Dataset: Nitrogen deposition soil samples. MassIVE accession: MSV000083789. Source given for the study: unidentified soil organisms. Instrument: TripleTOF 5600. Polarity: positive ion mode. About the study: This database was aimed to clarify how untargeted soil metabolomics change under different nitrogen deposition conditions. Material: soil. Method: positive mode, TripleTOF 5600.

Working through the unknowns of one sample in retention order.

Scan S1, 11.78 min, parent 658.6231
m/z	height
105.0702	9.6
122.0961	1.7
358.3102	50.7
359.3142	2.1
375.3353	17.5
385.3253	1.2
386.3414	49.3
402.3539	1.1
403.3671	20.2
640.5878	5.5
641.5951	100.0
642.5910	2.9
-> Best ion formula, uncertain: C42H80N3O2+. (p = 0.65).
Fragment ions: 641.5951 = C42H77N2O2+ (NH3 lost); 403.3671 = C26H47N2O+; 386.3414 = C26H44NO+; 375.3353 = C24H43N2O+; 358.3102 = C24H40NO+; 105.0702 = C8H9+
Candidates for C42H76N2O2 [M+NH4]+, with the chance of each: CCCCCCCCCCCCCCCCCC(=O)NCc1cccc(CNC(=O)CCCCCCCCCCCCCCC)c1 (in silico) (20%); other (80%)

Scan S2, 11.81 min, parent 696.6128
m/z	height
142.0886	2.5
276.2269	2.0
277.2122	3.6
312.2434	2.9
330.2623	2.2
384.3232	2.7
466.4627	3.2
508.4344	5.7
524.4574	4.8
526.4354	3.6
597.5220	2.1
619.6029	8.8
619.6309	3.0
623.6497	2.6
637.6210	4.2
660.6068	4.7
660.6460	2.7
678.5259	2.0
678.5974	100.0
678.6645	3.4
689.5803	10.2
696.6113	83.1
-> Best ion formula, uncertain: C42H82NO6+. A better scan would help confirm this. (p = 0.87).
Fragment ions: 696.6113 = C42H82NO6+ precursor; 678.5974 = C42H80NO5+ (H2O lost); 619.6029 = C41H79O3+ (CH3NO3 lost); 508.4344 = C31H58NO4+

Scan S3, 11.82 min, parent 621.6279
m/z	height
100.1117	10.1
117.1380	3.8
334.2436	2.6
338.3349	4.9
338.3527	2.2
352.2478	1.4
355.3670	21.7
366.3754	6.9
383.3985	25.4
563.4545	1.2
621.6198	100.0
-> By mass alone: 117.1380 C6H17N2+, 100.1117 C6H14N+. Formula candidates: C40H81N2O2+ (76% of fragment height).

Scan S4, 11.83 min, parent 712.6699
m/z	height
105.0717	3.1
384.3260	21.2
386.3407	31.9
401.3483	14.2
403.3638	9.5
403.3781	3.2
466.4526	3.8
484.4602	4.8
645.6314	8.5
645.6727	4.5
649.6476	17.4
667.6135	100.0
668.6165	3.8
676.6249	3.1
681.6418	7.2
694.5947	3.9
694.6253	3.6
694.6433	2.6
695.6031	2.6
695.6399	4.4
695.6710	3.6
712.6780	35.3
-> Precursor loses C2H7N to 667.6135. Formula candidates: C46H86N3O2+ (73% of fragment height).

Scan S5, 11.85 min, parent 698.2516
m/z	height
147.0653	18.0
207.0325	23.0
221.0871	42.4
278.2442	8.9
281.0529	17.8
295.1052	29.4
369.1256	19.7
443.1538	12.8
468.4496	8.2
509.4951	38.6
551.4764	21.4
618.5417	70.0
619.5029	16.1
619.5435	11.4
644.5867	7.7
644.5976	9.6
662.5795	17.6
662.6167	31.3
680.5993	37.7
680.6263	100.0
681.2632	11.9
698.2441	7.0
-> Likely siloxane background ion. A better scan would help confirm this. (p = 0.93)

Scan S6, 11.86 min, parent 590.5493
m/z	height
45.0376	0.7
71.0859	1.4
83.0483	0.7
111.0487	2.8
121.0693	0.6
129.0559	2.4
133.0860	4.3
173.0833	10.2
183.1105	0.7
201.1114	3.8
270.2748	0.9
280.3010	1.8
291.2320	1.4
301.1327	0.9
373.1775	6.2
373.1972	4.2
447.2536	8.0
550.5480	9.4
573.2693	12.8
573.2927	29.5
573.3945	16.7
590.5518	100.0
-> Ion formula C36H73NNaO3+; adduct and structure open. Another ion of the same compound would help confirm this.

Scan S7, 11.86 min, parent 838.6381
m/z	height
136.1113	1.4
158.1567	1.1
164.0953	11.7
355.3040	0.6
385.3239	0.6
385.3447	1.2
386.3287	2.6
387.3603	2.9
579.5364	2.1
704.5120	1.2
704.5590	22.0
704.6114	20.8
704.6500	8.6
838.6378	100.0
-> A weak lead: HexCer 40:1;O4, C46H89NO10, [M+Na]+. Another ion of the same compound would help confirm this. (p = 0.59).
Fragment ions: 838.6378 = C46H89NNaO10+ precursor; 704.6114 = C42H83NNaO5+; 386.3287 = C22H44NO4+; 136.1113 = C9H14N+

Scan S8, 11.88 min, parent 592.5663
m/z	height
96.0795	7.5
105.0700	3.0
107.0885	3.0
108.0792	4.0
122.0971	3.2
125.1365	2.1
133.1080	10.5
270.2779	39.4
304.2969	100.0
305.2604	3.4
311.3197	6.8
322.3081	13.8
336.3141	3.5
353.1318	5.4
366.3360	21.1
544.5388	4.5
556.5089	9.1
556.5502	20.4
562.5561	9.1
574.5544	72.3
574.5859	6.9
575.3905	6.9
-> Ion formula C38H74NO3+; adduct and structure open. Likely class: Sphingolipids. (p = 0.99).
Fragment ions: 574.5544 = C38H72NO2+ (H2O lost); 562.5561 = C37H72NO2+ (CH2O lost); 556.5502 = C38H70NO+ (2 H2O lost); 366.3360 = C23H44NO2+; 322.3081 = C21H40NO+; 270.2779 = C17H36NO+; 96.0795 = C6H10N+

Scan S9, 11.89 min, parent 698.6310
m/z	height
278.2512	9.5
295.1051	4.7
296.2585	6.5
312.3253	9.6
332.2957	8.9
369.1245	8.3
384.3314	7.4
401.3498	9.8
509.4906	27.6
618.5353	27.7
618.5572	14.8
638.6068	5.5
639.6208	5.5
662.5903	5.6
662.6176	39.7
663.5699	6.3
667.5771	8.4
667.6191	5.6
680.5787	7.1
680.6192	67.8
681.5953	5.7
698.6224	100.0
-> Best ion formula, uncertain: C42H84NO6+. (p = 0.89).
Fragment ions: 698.6224 = C42H84NO6+ precursor; 680.6192 = C42H82NO5+ (H2O lost); 638.6068 = C40H80NO4+ (C2H4O2 lost); 509.4906 = C33H65O3+; 332.2957 = C22H38NO+; 312.3253 = C20H42NO+; 296.2585 = C18H34NO2+

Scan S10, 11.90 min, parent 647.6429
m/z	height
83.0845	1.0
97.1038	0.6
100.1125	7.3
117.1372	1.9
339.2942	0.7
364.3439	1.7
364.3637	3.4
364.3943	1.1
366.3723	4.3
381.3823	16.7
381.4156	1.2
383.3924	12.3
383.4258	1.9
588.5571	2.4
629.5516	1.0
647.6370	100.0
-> By mass alone: 117.1372 C6H17N2+, 100.1125 C6H14N+, 83.0845 C6H11+.

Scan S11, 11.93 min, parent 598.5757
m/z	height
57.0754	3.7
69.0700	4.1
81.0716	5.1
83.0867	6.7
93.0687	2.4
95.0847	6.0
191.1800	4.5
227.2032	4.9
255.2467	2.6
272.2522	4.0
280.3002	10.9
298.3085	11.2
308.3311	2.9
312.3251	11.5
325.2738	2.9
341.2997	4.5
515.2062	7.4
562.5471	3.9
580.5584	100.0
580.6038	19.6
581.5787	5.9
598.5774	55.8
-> Ion formula C37H76NO4+; adduct and structure open.

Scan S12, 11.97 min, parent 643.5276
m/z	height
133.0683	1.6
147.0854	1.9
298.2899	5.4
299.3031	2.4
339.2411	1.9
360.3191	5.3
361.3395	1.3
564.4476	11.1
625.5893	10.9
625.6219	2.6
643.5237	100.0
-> Best ion formula, uncertain: C39H72NaO5+. Another ion of the same compound would help confirm this.

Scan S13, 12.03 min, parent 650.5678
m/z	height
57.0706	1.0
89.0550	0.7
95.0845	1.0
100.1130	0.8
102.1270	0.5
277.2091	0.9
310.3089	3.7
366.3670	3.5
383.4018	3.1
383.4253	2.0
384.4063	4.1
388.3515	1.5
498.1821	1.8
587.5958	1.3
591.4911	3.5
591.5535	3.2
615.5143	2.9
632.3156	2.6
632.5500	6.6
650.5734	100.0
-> Ion formula C38H77NNaO5+; adduct and structure open. Another ion of the same compound would help confirm this.

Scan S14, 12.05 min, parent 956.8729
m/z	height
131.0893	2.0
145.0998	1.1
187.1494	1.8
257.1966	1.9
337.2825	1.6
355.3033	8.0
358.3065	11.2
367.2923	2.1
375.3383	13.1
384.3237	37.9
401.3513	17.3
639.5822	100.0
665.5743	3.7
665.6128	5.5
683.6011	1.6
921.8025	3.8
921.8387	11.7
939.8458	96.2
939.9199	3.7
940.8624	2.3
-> Precursor loses NH3 to 939.8458, H2O + NH3 to 921.8387.

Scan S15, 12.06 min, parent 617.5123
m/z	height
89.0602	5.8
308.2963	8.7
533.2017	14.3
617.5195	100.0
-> Ion formula C37H70NaO5+; adduct and structure open. Another ion of the same compound would help confirm this.

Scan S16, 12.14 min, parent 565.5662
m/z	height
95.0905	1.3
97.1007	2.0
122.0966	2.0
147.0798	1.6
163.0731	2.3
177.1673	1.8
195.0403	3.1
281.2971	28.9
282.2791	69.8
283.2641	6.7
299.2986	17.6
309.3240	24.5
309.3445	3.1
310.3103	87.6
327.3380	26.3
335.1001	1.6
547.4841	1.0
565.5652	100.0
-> Likely N-[2-(hexadecanoylamino)ethyl]octadecanamide, CCCCCCCCCCCCCCCCCC(=O)NCCNC(=O)CCCCCCCCCCCCCCC or a close isomer (C36H72N2O2, [M+H]+). Likely class: Fatty Acyls. (p = 0.73).
Fragment ions: 565.5652 = C36H73N2O2+ precursor; 327.3380 = C20H43N2O+; 310.3103 = C20H40NO+; 309.3240 = C20H41N2+; 283.2641 = C18H35O2+; 282.2791 = C18H36NO+; 281.2971 = C18H37N2+
Candidates for C36H72N2O2 [M+H]+, with the chance of each: N-[2-(hexadecanoylamino)ethyl]octadecanamide, CCCCCCCCCCCCCCCCCC(=O)NCCNC(=O)CCCCCCCCCCCCCCC (73%); other (27%)

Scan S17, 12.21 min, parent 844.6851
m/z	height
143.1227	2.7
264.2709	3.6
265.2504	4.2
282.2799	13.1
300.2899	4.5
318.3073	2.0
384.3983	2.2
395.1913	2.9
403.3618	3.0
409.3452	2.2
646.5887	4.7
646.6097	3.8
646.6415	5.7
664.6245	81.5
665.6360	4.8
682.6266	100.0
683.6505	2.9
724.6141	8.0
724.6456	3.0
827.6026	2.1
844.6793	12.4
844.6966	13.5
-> Ion formula C48H94NO10+; adduct and structure open. Likely class: Sphingolipids. (p = 1.00).
Fragment ions: 844.6966 = C48H94NO10+ precursor; 844.6793 = C48H94NO10+ precursor; 724.6141 = C43H82NO7+; 664.6245 = C42H82NO4+; 300.2899 = C18H38NO2+; 282.2799 = C18H36NO+; 265.2504 = C18H33O+

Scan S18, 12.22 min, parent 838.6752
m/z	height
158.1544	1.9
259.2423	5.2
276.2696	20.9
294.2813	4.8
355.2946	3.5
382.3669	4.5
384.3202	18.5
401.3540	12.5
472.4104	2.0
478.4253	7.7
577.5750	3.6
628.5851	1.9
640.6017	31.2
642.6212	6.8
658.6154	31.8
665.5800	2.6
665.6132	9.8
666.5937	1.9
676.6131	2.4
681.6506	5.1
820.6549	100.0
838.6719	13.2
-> Ion formula C49H92NO9+; adduct and structure open.

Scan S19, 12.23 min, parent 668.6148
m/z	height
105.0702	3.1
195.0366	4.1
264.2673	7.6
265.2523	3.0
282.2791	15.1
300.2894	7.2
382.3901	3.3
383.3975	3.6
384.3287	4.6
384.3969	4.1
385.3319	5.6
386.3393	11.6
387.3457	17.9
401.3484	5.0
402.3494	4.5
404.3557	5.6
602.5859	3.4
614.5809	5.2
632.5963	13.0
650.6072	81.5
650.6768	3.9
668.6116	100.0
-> Precursor loses H2O to 650.6072, 2 H2O to 632.5963. Formula candidates: C41H82NO5+ (75% of fragment height). The first would be C41H81NO5 as [M+H]+. Under C41H82NO5+: fragment formulas: 650.6072 C41H80NO4+, 632.5963 C41H78NO3+, 602.5859 C40H76NO2+, 387.3457 C23H47O4+, 385.3319 C23H45O4+, 300.2894 C18H38NO2+, 282.2791 C18H36NO+, 264.2673 C18H34N+.

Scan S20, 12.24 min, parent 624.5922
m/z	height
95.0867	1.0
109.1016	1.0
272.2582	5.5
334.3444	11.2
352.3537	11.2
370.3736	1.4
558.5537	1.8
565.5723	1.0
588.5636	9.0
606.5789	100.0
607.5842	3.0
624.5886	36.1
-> A weak lead: Cer 39:1;O3, C39H77NO4, [M+H]+. (p = 0.54).
Fragment ions: 624.5886 = C39H78NO4+ precursor; 606.5789 = C39H76NO3+ (H2O lost); 334.3444 = C23H44N+; 272.2582 = C16H34NO2+

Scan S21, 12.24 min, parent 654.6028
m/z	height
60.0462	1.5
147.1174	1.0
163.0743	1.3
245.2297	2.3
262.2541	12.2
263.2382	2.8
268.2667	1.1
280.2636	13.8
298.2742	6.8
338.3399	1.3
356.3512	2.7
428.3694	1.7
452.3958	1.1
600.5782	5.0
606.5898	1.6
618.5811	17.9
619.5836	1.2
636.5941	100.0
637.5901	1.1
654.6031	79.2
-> A weak lead: Cer 40:1;O4, C40H79NO5, [M+H]+. (p = 0.66).
Fragment ions: 654.6031 = C40H80NO5+ precursor; 636.5941 = C40H78NO4+ (H2O lost); 618.5811 = C40H76NO3+ (2 H2O lost); 298.2742 = C18H36NO2+; 280.2636 = C18H34NO+; 262.2541 = C18H32N+

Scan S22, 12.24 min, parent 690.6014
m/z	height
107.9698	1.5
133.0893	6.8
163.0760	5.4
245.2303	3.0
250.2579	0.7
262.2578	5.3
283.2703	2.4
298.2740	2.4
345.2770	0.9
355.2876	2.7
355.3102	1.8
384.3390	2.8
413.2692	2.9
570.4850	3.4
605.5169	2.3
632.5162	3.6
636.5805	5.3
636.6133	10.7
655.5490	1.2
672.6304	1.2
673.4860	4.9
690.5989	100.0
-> Best ion formula, uncertain: C41H81NNaO5+. Another ion of the same compound would help confirm this.
